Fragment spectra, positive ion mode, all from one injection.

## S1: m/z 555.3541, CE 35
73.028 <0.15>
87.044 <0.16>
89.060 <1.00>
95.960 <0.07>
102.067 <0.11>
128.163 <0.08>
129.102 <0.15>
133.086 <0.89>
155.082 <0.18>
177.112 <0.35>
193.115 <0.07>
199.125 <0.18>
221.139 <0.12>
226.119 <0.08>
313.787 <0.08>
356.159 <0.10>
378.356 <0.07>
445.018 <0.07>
Small ions: 155.082 C7H11N2O2+, 129.102 C6H13N2O+, 89.060 C4H9O2+, 87.044 C4H7O2+, 73.028 C3H5O2+. The spectrum may be mixed. Retention 96 s.

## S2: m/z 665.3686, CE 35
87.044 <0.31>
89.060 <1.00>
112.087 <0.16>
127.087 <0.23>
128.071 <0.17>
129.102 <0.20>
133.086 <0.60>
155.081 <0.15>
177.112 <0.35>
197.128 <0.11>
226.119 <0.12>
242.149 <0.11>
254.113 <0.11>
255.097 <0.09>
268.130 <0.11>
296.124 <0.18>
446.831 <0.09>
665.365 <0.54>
Small ions: 129.102 C6H13N2O+, 128.071 C6H10NO2+, 127.087 C6H11N2O+, 112.087 C5H10N3+, 89.060 C4H9O2+, 87.044 C4H7O2+. The spectrum may be mixed. Retention 97 s.

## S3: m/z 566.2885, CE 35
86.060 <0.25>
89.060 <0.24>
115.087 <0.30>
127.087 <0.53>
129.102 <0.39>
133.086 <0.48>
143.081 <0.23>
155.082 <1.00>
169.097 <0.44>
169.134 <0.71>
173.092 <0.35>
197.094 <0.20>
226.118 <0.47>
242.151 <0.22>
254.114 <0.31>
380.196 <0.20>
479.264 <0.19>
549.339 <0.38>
Small ions: 173.092 C7H13N2O3+, 169.134 C9H17N2O+, 169.097 C8H13N2O2+, 155.082 C7H11N2O2+, 143.081 C6H11N2O2+, 129.102 C6H13N2O+, 127.087 C6H11N2O+, 115.087 C5H11N2O+, 89.060 C4H9O2+, 86.060 C4H8NO+. Retention 97 s.

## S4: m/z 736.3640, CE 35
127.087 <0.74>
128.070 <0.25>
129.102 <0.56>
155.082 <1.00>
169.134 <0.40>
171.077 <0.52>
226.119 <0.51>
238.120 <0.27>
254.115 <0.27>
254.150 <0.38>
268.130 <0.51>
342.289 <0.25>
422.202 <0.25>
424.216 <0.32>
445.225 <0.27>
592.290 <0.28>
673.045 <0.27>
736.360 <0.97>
Small ions: 171.077 C7H11N2O3+, 169.134 C9H17N2O+, 155.082 C7H11N2O2+, 129.102 C6H13N2O+, 128.070 C6H10NO2+, 127.087 C6H11N2O+. The spectrum may be mixed. Retention 97 s.

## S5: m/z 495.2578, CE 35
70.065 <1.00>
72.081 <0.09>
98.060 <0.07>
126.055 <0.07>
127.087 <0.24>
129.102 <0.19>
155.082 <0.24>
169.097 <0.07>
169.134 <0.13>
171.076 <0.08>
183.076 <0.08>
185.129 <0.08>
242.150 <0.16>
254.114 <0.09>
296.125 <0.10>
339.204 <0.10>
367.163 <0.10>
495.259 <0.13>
Tentative composition C22H35N6O7+. Confidence 0.67. Retention 97 s.
Peaks: 495.259: precursor; 339.204: C16H27N4O4+; 296.125: C13H18N3O5+; 254.114: C11H16N3O4+; 242.150: C11H20N3O3+; 185.129: C9H17N2O2+; 183.076: C8H11N2O3+; 171.076: C7H11N2O3+; 169.134: C9H17N2O+; 169.097: C8H13N2O2+; 155.082: C7H11N2O2+; 129.102: C6H13N2O+; 127.087: C6H11N2O+; 126.055: C6H8NO2+; 98.060: C5H8NO+; 72.081: C4H10N+; 70.065: C4H8N+

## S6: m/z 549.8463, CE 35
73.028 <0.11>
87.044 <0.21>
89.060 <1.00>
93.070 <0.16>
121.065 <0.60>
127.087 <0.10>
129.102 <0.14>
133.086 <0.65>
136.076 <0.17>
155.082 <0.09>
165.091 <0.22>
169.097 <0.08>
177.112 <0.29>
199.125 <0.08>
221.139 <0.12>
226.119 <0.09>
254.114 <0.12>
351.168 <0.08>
Small ions: 169.097 C8H13N2O2+, 155.082 C7H11N2O2+, 136.076 C8H10NO+, 129.102 C6H13N2O+, 127.087 C6H11N2O+, 121.065 C8H9O+, 93.070 C7H9+, 89.060 C4H9O2+, 87.044 C4H7O2+, 73.028 C3H5O2+. The spectrum may be mixed. Retention 97 s.

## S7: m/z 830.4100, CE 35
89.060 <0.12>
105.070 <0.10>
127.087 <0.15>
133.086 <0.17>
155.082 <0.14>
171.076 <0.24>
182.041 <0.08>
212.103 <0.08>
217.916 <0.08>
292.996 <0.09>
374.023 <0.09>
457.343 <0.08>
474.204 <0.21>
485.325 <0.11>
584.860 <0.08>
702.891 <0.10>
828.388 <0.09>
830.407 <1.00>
Small ions: 171.076 C7H11N2O3+, 155.082 C7H11N2O2+, 127.087 C6H11N2O+, 105.070 C8H9+, 89.060 C4H9O2+. Retention 98 s.

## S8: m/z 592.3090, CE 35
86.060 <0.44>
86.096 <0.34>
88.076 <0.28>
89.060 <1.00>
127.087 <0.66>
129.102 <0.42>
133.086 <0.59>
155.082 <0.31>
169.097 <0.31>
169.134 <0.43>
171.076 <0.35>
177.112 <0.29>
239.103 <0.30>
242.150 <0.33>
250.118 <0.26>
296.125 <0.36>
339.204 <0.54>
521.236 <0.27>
Small ions: 171.076 C7H11N2O3+, 169.134 C9H17N2O+, 169.097 C8H13N2O2+, 155.082 C7H11N2O2+, 129.102 C6H13N2O+, 127.087 C6H11N2O+, 89.060 C4H9O2+, 88.076 C4H10NO+, 86.096 C5H12N+, 86.060 C4H8NO+. The spectrum may be mixed. Retention 98 s.

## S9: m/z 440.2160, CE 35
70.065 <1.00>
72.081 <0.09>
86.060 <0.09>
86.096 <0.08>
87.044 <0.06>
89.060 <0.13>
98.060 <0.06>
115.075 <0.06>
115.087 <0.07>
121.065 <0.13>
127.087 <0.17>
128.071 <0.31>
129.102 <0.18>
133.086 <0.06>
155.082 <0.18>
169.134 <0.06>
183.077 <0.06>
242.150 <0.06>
Small ions: 169.134 C9H17N2O+, 155.082 C7H11N2O2+, 129.102 C6H13N2O+, 128.071 C6H10NO2+, 127.087 C6H11N2O+, 121.065 C8H9O+, 115.087 C5H11N2O+, 115.075 C6H11O2+, 98.060 C5H8NO+, 89.060 C4H9O2+, 87.044 C4H7O2+, 86.096 C5H12N+, 86.060 C4H8NO+, 72.081 C4H10N+, 70.065 C4H8N+. Candidate ion formulas, none certain: C19H30N5O7+, score 0.12. Retention 98 s.

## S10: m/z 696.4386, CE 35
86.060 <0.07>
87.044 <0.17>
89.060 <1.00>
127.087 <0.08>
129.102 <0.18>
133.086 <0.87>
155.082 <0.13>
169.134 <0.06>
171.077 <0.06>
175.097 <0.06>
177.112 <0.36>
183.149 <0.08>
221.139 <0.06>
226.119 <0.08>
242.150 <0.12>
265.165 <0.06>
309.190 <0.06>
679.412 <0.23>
Likely HO-PEG15-OH, OCCOCCOCCOCCOCCOCCOCCOCCOCCOCCOCCOCCOCCOCCOCCO (C30H62O16, [M+NH4]+). Class: Organooxygen compounds. Confidence 0.88. Retention 98 s.
Peaks: 679.412: C30H63O16+ loss of NH3; 309.190: C14H29O7+; 265.165: C12H25O6+; 221.139: C10H21O5+; 177.112: C8H17O4+; 175.097: C8H15O4+; 89.060: C4H9O2+; 87.044: C4H7O2+
Chance of each structure for C30H62O16 [M+NH4]+: HO-PEG15-OH, OCCOCCOCCOCCOCCOCCOCCOCCOCCOCCOCCOCCOCCOCCOCCO (88%); none of these (12%)

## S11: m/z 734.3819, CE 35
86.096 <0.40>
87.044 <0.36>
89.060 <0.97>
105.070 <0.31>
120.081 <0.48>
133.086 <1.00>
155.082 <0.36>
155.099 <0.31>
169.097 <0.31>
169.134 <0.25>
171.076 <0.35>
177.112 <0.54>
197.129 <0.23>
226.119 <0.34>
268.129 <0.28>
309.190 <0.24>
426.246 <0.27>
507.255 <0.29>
Small ions: 171.076 C7H11N2O3+, 169.134 C9H17N2O+, 169.097 C8H13N2O2+, 155.082 C7H11N2O2+, 120.081 C8H10N+, 105.070 C8H9+, 89.060 C4H9O2+, 87.044 C4H7O2+, 86.096 C5H12N+. The spectrum may be mixed. Retention 98 s.

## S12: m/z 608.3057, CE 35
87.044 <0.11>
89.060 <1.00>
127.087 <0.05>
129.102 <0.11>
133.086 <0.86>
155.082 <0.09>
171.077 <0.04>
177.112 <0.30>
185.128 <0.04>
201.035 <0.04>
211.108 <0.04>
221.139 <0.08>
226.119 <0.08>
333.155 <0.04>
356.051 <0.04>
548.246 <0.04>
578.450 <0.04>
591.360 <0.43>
Small ions: 155.082 C7H11N2O2+, 129.102 C6H13N2O+, 89.060 C4H9O2+, 87.044 C4H7O2+. Retention 98 s.

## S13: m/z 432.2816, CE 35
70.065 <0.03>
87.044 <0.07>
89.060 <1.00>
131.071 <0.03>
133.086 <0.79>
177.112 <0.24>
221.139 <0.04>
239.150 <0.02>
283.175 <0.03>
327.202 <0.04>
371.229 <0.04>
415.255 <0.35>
[M+NH4]+ of C18H38O10; best candidate, uncertain: Nonaethylene glycol, OCCOCCOCCOCCOCCOCCOCCOCCOCCO. Class: Organooxygen compounds. Confidence 0.61. Retention 99 s.
Peaks: 415.255: C18H39O10+ loss of NH3; 327.202: C14H31O8+; 221.139: C10H21O5+; 177.112: C8H17O4+; 89.060: C4H9O2+; 87.044: C4H7O2+
Chance of each structure for C18H38O10 [M+NH4]+: Nonaethylene glycol, OCCOCCOCCOCCOCCOCCOCCOCCOCCO (61%); none of these (39%)

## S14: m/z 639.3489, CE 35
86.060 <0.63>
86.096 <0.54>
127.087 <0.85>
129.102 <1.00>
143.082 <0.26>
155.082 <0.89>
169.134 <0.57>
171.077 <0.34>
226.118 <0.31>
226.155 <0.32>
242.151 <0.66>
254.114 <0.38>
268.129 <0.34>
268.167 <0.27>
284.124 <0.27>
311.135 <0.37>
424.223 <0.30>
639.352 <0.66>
Small ions: 171.077 C7H11N2O3+, 169.134 C9H17N2O+, 155.082 C7H11N2O2+, 143.082 C6H11N2O2+, 129.102 C6H13N2O+, 127.087 C6H11N2O+, 86.096 C5H12N+, 86.060 C4H8NO+. Retention 99 s.

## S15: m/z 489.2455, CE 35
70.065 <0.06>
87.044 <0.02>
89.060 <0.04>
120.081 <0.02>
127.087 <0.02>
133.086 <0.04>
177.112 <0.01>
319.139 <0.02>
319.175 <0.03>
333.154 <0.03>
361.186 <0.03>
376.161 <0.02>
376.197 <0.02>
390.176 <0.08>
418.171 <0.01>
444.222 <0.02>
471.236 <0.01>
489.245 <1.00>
Neutral losses: CH3NO to 444.222. Small ions: 127.087 C6H11N2O+, 120.081 C8H10N+, 89.060 C4H9O2+, 87.044 C4H7O2+, 70.065 C4H8N+. Retention 99 s.

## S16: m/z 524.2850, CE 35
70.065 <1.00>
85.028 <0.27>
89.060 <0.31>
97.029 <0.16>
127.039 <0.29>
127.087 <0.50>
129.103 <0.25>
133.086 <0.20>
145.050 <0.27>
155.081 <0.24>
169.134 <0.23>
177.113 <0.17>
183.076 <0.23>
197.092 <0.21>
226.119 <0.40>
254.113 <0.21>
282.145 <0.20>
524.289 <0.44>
Small ions: 169.134 C9H17N2O+, 155.081 C7H11N2O2+, 145.050 C6H9O4+, 129.103 C6H13N2O+, 127.087 C6H11N2O+, 127.039 C6H7O3+, 97.029 C5H5O2+, 89.060 C4H9O2+, 85.028 C4H5O2+, 70.065 C4H8N+. Retention 99 s.

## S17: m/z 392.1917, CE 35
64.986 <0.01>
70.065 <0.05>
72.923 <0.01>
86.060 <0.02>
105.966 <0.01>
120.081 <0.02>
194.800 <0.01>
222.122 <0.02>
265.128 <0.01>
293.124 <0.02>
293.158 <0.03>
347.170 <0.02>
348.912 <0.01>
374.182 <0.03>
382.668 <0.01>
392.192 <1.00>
Neutral losses: CH3NO to 347.170. Small ions: 120.081 C8H10N+, 86.060 C4H8NO+, 70.065 C4H8N+. The spectrum may be mixed. Retention 99 s.

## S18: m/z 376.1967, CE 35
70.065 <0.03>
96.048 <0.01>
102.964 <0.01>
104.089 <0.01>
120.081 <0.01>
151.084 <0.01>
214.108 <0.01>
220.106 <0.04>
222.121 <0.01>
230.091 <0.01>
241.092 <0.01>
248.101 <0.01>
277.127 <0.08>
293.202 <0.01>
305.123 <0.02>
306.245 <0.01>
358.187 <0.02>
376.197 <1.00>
Neutral losses: H2O to 358.187. Small ions: 120.081 C8H10N+, 70.065 C4H8N+. Retention 100 s.

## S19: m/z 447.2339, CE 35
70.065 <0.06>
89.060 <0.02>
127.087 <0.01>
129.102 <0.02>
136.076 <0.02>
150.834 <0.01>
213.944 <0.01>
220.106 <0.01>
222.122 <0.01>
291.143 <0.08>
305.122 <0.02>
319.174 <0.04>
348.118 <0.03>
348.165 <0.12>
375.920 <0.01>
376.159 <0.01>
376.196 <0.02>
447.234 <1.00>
Candidate ion formulas, none certain: C19H32N6NaO5+, score 0.73. Top candidate: [M+Na]+ of C19H32N6O5. If C19H32N6NaO5+: assigned ions: 376.196 C16H27N5NaO4+, 376.159 C15H23N5NaO5+, 348.165 C14H23N5NaO4+, 319.174 C14H24N4NaO3+, 305.122 C12H18N4NaO4+, 291.143 C12H20N4NaO3+, 222.122 C9H17N3NaO2+, 220.106 C9H15N3NaO2+, 136.076 C8H10NO+, 129.102 C6H13N2O+, 127.087 C6H11N2O+, 70.065 C4H8N+. Retention 100 s.

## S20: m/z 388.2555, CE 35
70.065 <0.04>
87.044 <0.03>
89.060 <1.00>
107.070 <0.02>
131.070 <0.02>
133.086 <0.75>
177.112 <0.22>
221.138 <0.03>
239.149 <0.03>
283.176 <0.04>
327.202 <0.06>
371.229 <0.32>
[M+NH4]+ of C16H34O9; best candidate, uncertain: Octaethylene glycol, OCCOCCOCCOCCOCCOCCOCCOCCO. Class: Organooxygen compounds. Confidence 0.51. Retention 100 s.
Peaks: 371.229: C16H35O9+ loss of NH3; 327.202: C14H31O8+ loss of C2H7NO; 177.112: C8H17O4+; 89.060: C4H9O2+
Chance of each structure for C16H34O9 [M+NH4]+: Octaethylene glycol, OCCOCCOCCOCCOCCOCCOCCOCCO (51%); none of these (49%)

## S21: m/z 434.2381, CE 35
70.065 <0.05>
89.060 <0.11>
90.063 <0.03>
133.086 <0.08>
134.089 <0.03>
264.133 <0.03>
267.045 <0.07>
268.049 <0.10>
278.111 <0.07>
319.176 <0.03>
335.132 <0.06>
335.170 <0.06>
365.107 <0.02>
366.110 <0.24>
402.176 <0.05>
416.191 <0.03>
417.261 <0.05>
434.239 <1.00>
Small ions: 89.060 C4H9O2+, 70.065 C4H8N+. The spectrum may be mixed. Retention 100 s.

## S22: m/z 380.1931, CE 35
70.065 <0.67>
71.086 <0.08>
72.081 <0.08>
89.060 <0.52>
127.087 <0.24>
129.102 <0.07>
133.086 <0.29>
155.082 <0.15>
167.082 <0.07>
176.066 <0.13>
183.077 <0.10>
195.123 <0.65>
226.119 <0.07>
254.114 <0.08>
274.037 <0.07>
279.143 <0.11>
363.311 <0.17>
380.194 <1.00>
Small ions: 167.082 C8H11N2O2+, 155.082 C7H11N2O2+, 129.102 C6H13N2O+, 127.087 C6H11N2O+, 89.060 C4H9O2+, 72.081 C4H10N+, 71.086 C5H11+, 70.065 C4H8N+. Candidate ion formulas, none certain: C17H26N5O5+, score 0.39. Retention 100 s.

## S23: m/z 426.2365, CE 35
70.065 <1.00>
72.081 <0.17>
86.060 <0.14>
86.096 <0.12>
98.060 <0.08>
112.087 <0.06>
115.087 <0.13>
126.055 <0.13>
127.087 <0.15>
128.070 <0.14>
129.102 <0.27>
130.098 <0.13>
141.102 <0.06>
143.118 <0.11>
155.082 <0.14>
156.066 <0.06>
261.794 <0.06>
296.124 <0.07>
Small ions: 156.066 C7H10NO3+, 155.082 C7H11N2O2+, 143.118 C7H15N2O+, 141.102 C7H13N2O+, 130.098 C5H12N3O+, 129.102 C6H13N2O+, 128.070 C6H10NO2+, 127.087 C6H11N2O+, 126.055 C6H8NO2+, 115.087 C5H11N2O+, 112.087 C5H10N3+, 98.060 C5H8NO+, 86.096 C5H12N+, 86.060 C4H8NO+, 72.081 C4H10N+, 70.065 C4H8N+. Retention 101 s.

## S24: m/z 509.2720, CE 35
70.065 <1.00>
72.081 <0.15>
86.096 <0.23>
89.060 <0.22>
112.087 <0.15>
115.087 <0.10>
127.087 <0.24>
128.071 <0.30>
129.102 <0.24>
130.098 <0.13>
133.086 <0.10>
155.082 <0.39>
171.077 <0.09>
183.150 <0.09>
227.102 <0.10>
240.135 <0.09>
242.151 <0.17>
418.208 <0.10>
Small ions: 171.077 C7H11N2O3+, 155.082 C7H11N2O2+, 130.098 C5H12N3O+, 129.102 C6H13N2O+, 128.071 C6H10NO2+, 127.087 C6H11N2O+, 115.087 C5H11N2O+, 112.087 C5H10N3+, 89.060 C4H9O2+, 86.096 C5H12N+, 72.081 C4H10N+, 70.065 C4H8N+. Retention 101 s.

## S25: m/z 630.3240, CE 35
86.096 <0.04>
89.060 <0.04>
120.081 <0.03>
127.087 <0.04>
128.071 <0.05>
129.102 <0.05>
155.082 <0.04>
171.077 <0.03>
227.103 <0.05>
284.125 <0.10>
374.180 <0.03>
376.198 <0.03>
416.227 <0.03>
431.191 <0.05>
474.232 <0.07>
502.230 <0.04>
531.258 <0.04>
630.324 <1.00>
Small ions: 171.077 C7H11N2O3+, 155.082 C7H11N2O2+, 129.102 C6H13N2O+, 128.071 C6H10NO2+, 127.087 C6H11N2O+, 120.081 C8H10N+, 89.060 C4H9O2+, 86.096 C5H12N+. Retention 101 s.

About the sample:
Species: Homo sapiens
Mass spectrometer: Obitrap ID-X Tribrid
Method: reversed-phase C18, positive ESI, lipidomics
Material: tibial bone
Clinical group: deceased body donor
Time: 2-10 days (fresh, pre-placement)
Decomposition stage: Fresh
Dataset: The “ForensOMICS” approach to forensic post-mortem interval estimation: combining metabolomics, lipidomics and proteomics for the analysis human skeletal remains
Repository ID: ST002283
